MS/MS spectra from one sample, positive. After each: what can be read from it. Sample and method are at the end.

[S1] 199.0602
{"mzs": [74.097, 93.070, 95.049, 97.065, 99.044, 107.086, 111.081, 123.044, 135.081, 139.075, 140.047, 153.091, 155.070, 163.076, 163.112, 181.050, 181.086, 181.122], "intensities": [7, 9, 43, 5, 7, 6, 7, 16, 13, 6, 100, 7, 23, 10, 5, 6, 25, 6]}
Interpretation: [M+H]+ of C9H10O5; a weak lead is Syringic acid, COc1cc(C(=O)O)cc(OC)c1O or something close to it. Likely class: Benzene and substituted derivatives. Estimated probability 0.52. Elutes at 2.0 min.
Structure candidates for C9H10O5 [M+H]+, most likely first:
Syringic acid, COc1cc(C(=O)O)cc(OC)c1O, p=0.29
3-Hydroxy-4,5-dimethoxybenzoic acid, COc1cc(C(=O)O)cc(O)c1OC, p=0.16
something else, p=0.55
Peak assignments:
93.070: C7H9+
95.049: C6H7O+
97.065: C6H9O+
99.044: C5H7O2+
111.081: C7H11O+
123.044: C7H7O2+
140.047: C7H8O3+•
155.070: C8H11O3+
181.050: C9H9O4+

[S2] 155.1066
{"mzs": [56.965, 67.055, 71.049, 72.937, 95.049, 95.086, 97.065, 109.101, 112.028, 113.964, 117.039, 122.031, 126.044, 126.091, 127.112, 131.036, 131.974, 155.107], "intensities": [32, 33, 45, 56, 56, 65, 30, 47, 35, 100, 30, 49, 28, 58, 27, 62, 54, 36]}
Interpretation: Likely formula C9H14O2 ([M+H]+, ion C9H15O2+). Some main peaks are unassigned, so the spectrum may be mixed. Elutes at 2.0 min.

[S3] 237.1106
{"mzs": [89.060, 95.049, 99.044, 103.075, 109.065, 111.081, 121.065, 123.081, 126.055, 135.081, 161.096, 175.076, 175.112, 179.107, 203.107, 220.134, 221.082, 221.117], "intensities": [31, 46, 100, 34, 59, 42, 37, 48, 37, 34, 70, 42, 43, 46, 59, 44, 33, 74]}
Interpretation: Ion formula probably C11H18NaO4+. A better scan would help confirm this. Estimated probability 0.70. Elutes at 2.0 min.
Peak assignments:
89.060: C4H9O2+
95.049: C6H7O+
99.044: C5H7O2+
103.075: C5H11O2+
109.065: C7H9O+
111.081: C7H11O+
121.065: C8H9O+
135.081: C9H11O+
161.096: C11H13O+
179.107: C11H15O2+

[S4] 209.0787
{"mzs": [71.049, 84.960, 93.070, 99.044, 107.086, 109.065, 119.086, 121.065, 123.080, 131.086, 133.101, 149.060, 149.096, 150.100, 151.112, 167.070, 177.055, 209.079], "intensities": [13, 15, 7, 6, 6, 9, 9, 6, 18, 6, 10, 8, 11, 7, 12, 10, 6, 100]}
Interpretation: Ion formula probably C9H14NaO4+. This spectrum alone may not be enough to confirm it. Estimated probability 0.66. Elutes at 2.0 min.
Peak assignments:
71.049: C4H7O+
93.070: C7H9+
99.044: C5H7O2+
107.086: C8H11+
109.065: C7H9O+
121.065: C8H9O+
149.060: C9H9O2+
167.070: C9H11O3+
209.079: C9H14NaO4+ (precursor)

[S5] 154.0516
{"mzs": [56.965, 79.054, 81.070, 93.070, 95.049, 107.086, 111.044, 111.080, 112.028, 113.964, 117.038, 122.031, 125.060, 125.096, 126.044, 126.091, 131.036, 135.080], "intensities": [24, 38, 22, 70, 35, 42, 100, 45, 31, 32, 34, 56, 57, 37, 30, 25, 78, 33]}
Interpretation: Small ions: 111.044 C6H7O2+, 95.049 C6H7O+, 79.054 C6H7+. Formula: undetermined. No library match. Elutes at 2.1 min.

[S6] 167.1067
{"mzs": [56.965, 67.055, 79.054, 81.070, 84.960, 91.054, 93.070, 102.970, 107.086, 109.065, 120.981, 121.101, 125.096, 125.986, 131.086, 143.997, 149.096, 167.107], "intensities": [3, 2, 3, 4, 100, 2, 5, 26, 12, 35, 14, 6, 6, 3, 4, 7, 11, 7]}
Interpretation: Likely formula C10H14O2 ([M+H]+, ion C10H15O2+). Some main peaks are unassigned, so the spectrum may be mixed. Elutes at 2.0 min.

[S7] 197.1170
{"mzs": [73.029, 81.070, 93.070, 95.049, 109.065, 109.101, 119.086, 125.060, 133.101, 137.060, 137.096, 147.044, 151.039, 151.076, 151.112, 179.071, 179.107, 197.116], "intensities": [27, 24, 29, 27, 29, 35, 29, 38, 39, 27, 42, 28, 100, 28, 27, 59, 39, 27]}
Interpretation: Ion formula C11H17O3+; adduct and structure open. Estimated probability 1.00. Elutes at 2.0 min.
Peak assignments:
73.029: C3H5O2+
81.070: C6H9+
93.070: C7H9+
95.049: C6H7O+
109.065: C7H9O+
109.101: C8H13+
119.086: C9H11+
125.060: C7H9O2+
137.060: C8H9O2+
137.096: C9H13O+
151.076: C9H11O2+
151.112: C10H15O+
179.107: C11H15O2+
197.116: C11H17O3+ (precursor)

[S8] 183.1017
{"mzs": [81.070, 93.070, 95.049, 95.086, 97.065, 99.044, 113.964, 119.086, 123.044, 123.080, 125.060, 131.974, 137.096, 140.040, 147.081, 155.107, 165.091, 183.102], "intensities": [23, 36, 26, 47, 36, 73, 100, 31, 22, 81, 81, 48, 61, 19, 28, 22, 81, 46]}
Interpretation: Likely formula C10H14O3 ([M+H]+, ion C10H15O3+). Estimated probability 0.83. Elutes at 2.0 min.
Peak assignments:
81.070: C6H9+
93.070: C7H9+
95.049: C6H7O+
95.086: C7H11+
97.065: C6H9O+
99.044: C5H7O2+
119.086: C9H11+
123.044: C7H7O2+
125.060: C7H9O2+
137.096: C9H13O+
147.081: C10H11O+
155.107: C9H15O2+
165.091: C10H13O2+
183.102: C10H15O3+ (precursor)

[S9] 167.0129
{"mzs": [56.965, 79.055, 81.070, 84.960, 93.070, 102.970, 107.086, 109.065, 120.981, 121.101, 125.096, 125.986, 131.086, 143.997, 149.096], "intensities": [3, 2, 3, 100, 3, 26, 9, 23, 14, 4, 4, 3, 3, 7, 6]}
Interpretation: Reads as calcium adduct ion (CaC5H7N2O2+). Estimated probability 0.54. Elutes at 2.0 min.

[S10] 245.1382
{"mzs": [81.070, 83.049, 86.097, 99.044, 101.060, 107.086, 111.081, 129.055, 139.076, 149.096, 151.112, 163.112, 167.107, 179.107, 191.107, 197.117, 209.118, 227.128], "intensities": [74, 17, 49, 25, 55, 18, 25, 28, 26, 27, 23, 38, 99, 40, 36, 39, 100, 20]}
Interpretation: Neutral losses: H2O to 227.128, 2 H2O to 209.118, 3 H2O to 191.107. Small ions: 151.112 C10H15O+, 129.055 C6H9O3+, 111.081 C7H11O+, 107.086 C8H11+, 101.060 C5H9O2+, 99.044 C5H7O2+, 86.097 C5H12N+, 83.049 C5H7O+, 81.070 C6H9+. Commonly read as 86.097 (leucine or isoleucine immonium), though other structures fit. Formula: undetermined. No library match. Elutes at 1.9 min.

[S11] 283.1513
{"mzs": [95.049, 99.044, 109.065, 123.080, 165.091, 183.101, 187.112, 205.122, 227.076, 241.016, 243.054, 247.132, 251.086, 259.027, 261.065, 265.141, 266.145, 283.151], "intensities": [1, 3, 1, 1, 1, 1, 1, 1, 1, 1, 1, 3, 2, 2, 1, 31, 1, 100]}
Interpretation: Ion formula probably C13H24NaO5+. A better scan would help confirm this. Estimated probability 0.83. Elutes at 2.0 min.
Peak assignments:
95.049: C6H7O+
99.044: C5H7O2+
265.141: C13H22NaO4+
283.151: C13H24NaO5+ (precursor)

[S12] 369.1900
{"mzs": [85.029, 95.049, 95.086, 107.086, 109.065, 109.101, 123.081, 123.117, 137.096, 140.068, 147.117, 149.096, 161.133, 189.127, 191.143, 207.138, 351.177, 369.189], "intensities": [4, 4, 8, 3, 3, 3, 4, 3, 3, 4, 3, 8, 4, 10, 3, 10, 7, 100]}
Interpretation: Ion formula C19H29O7+; adduct and structure open. A better scan would help confirm this. Estimated probability 0.92. Elutes at 1.9 min.
Peak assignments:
85.029: C4H5O2+
95.049: C6H7O+
95.086: C7H11+
107.086: C8H11+
109.065: C7H9O+
109.101: C8H13+
123.117: C9H15+
137.096: C9H13O+
147.117: C11H15+
149.096: C10H13O+
161.133: C12H17+
189.127: C13H17O+
191.143: C13H19O+
207.138: C13H19O2+
369.189: C19H29O7+ (precursor)

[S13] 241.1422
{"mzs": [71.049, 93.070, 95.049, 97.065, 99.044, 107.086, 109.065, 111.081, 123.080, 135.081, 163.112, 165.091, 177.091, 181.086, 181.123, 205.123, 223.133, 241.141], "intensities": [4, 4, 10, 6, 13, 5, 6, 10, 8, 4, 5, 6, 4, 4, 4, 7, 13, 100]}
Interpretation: Small ions: 163.112 C11H15O+, 135.081 C9H11O+, 111.081 C7H11O+, 109.065 C7H9O+, 107.086 C8H11+, 99.044 C5H7O2+, 97.065 C6H9O+, 95.049 C6H7O+, 93.070 C7H9+, 71.049 C4H7O+. Formula: undetermined. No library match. Elutes at 1.9 min.

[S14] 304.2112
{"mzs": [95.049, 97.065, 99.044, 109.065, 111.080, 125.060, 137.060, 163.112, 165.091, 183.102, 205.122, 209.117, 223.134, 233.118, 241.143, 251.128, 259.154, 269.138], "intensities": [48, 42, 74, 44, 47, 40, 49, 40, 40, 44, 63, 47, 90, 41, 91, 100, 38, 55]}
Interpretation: Ion formula probably C15H30NO5+. A better scan would help confirm this. Estimated probability 0.85. Elutes at 2.0 min.
Peak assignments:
95.049: C6H7O+
97.065: C6H9O+
99.044: C5H7O2+
109.065: C7H9O+
111.080: C7H11O+
125.060: C7H9O2+
137.060: C8H9O2+
163.112: C11H15O+
165.091: C10H13O2+
205.122: C13H17O2+
209.117: C12H17O3+
223.134: C13H19O3+
241.143: C13H21O4+
259.154: C13H23O5+

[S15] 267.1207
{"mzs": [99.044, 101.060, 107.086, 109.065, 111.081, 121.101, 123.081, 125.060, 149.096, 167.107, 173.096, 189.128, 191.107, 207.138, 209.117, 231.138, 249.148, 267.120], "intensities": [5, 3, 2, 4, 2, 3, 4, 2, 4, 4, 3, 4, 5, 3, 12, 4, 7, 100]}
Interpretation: Likely formula C12H20O5 ([M+Na]+, ion C12H20NaO5+). Estimated probability 0.87. Elutes at 1.9 min.
Peak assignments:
99.044: C5H7O2+
101.060: C5H9O2+
107.086: C8H11+
109.065: C7H9O+
111.081: C7H11O+
125.060: C7H9O2+
149.096: C10H13O+
167.107: C10H15O2+
173.096: C12H13O+
191.107: C12H15O2+
209.117: C12H17O3+
267.120: C12H20NaO5+ (precursor)

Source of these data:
Organism or sample type: Homo sapiens
MS platform: Q Exactive
Run details: extract: ethanol-water (9:1); method: C18 positive ESI, Q Exactive; clinical group: healthy; material: nasal cavity
Study: Amerindians UrbanizationGradient
